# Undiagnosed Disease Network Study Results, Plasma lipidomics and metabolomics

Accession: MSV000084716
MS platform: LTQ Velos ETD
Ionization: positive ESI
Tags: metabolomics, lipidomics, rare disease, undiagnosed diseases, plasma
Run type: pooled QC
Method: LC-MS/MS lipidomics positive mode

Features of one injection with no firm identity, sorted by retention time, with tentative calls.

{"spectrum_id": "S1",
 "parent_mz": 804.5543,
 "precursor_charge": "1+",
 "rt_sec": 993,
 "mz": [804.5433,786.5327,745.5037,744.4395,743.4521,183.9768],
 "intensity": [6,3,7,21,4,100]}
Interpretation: The ion is C46H79NO8P+. This scan alone may not settle the call.

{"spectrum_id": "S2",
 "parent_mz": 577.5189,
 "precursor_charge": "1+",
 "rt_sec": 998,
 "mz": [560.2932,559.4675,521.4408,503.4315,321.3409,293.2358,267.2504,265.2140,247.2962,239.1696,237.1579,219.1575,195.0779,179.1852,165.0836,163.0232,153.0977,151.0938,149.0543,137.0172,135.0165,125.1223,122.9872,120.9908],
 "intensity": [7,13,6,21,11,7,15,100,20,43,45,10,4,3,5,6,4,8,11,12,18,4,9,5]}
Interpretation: The ion is C37H69O4+. This scan alone may not settle the call. Much of the strong signal is not assigned to this ion.

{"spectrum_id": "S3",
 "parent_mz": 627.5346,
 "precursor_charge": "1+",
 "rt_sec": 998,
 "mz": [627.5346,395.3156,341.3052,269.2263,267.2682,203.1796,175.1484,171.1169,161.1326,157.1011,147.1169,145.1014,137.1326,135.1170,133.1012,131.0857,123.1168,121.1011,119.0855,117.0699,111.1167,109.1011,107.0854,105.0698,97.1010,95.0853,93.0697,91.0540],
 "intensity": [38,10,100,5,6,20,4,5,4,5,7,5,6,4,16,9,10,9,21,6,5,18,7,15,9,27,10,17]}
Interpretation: Tentative composition C41H71O4+.

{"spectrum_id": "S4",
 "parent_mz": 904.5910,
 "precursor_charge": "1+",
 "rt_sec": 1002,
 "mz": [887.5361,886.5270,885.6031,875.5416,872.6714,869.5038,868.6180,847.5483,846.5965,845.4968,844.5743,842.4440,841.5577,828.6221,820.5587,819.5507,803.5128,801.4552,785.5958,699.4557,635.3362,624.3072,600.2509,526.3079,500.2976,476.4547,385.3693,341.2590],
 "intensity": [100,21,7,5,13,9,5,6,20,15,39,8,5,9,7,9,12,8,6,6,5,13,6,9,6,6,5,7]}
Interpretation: Fragment formulas: 500.2976 C22H47NO9P+, 385.3693 C24H49O3+. Tentative composition C47H87NO13P+.

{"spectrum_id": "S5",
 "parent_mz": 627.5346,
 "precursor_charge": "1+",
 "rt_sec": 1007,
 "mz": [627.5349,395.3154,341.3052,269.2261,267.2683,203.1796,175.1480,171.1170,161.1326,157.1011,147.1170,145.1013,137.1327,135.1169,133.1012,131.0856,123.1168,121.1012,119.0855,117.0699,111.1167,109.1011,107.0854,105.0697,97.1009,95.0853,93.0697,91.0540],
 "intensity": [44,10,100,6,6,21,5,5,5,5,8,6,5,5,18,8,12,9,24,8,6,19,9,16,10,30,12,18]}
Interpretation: Main product ions: 341.3052 C21H41O3+, 95.0853 C7H11+. Tentative composition C41H71O4+.

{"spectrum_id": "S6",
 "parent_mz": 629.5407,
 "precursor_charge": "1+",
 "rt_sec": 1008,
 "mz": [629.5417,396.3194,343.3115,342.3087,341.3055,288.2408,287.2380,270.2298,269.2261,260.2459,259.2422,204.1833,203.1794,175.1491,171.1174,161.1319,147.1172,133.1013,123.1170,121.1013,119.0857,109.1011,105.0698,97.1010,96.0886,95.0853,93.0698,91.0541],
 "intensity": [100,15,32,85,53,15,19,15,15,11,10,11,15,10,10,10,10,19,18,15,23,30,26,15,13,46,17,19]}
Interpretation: Tentative composition C41H71O4+. Likely class: Glycerolipids. The selected precursor is its M+2 isotope peak.

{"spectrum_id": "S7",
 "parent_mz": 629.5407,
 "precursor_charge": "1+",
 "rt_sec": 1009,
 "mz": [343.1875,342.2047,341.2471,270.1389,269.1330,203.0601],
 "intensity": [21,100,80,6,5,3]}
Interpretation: Tentative composition C41H71O4+. The selected precursor is its M+2 isotope peak.

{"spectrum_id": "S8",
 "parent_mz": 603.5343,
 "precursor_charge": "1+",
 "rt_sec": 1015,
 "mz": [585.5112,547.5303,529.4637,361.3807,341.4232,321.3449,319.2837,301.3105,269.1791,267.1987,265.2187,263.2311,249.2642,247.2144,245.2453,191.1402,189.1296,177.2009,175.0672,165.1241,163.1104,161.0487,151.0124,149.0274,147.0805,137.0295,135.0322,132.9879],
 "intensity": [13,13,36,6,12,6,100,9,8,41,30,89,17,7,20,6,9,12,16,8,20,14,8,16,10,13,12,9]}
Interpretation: Tentative composition C39H71O4+.

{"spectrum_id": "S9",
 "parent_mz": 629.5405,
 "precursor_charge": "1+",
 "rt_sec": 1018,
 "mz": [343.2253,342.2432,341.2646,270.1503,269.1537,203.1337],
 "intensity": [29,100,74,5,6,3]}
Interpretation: Tentative composition C41H71O4+. The selected precursor is its M+2 isotope peak.

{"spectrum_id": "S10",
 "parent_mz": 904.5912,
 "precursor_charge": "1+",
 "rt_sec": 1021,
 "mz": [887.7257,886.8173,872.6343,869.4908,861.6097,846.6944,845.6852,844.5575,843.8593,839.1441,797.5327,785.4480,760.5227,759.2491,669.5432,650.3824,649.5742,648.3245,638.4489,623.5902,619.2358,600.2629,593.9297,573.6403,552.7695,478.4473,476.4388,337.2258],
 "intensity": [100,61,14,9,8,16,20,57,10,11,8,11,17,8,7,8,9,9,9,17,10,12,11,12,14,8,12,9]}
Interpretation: Assigned ions: 797.5327 C44H78O10P+, 649.5742 C41H77O5+. Tentative composition C47H87NO13P+. Much of the strong signal is not assigned to this ion.

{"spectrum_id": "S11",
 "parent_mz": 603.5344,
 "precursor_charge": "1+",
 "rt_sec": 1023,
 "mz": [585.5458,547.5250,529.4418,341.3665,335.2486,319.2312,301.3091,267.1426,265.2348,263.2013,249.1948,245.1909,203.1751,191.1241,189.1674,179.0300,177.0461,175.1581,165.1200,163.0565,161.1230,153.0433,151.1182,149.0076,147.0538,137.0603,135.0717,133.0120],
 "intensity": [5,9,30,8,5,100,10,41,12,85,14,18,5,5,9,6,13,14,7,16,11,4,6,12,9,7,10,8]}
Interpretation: Main product ions: 301.3091 C19H41O2+, 263.2013 C17H27O2+, 245.1909 C17H25O+, 137.0603 C8H9O2+. Tentative composition C39H71O4+. Much of the strong signal is not assigned to this ion.

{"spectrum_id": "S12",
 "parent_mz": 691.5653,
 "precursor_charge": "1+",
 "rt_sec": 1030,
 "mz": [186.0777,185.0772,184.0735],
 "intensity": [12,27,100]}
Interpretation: Likely inorganic or metal-containing ion. This scan alone may not settle the call.

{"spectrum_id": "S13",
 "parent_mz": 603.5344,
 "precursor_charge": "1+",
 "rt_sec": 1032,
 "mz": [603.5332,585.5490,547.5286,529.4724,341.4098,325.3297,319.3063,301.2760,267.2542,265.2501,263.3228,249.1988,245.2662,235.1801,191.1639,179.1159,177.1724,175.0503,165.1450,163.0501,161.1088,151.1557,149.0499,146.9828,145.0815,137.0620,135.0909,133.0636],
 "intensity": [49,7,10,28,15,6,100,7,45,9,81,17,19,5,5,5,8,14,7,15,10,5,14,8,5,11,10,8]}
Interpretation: The ion is C39H71O4+. This scan alone may not settle the call. Much of the strong signal is not assigned to this ion.

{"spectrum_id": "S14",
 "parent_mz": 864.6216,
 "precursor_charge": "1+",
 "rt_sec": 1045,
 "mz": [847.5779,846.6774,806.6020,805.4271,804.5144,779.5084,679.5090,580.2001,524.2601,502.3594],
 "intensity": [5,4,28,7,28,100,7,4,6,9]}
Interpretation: Tentative composition C46H90NO11S+. This scan alone may not settle the call. Much of the strong signal is not assigned to this ion.

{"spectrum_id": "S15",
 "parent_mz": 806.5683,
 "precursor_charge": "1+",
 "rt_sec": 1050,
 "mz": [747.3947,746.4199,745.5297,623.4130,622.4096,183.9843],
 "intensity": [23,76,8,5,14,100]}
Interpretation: The ion is C46H81NO8P+. This scan alone may not settle the call. Much of the strong signal is not assigned to this ion.

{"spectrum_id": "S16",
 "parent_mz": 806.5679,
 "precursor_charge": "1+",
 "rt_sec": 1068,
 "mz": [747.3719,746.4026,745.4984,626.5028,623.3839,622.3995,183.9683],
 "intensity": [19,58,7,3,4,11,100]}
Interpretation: Tentative composition C46H81NO8P+. This scan alone may not settle the call. Much of the strong signal is not assigned to this ion.

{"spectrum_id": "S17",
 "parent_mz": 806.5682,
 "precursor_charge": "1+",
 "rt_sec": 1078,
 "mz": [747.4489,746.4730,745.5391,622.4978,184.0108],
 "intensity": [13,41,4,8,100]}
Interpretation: Tentative composition C46H81NO8P+. This scan alone may not settle the call. Much of the strong signal is not assigned to this ion.

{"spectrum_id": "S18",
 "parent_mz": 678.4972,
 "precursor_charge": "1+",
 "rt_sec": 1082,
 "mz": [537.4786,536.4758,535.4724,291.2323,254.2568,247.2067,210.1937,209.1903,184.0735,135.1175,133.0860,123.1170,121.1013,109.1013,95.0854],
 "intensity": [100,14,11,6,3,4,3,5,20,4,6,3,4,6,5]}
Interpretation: Losses from the precursor: C2H8NO4P to 537.4786. By mass alone: 133.0860 C6H13O3+, 109.1013 C8H13+, 95.0854 C7H11+.

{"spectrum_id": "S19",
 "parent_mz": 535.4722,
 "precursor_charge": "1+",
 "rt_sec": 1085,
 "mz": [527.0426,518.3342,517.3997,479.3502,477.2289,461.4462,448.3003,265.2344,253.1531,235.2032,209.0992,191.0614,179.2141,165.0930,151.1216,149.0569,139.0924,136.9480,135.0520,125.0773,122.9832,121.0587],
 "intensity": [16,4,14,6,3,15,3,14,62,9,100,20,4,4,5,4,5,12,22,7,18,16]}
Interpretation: The ion is C34H63O4+. This scan alone may not settle the call. Much of the strong signal is not assigned to this ion.
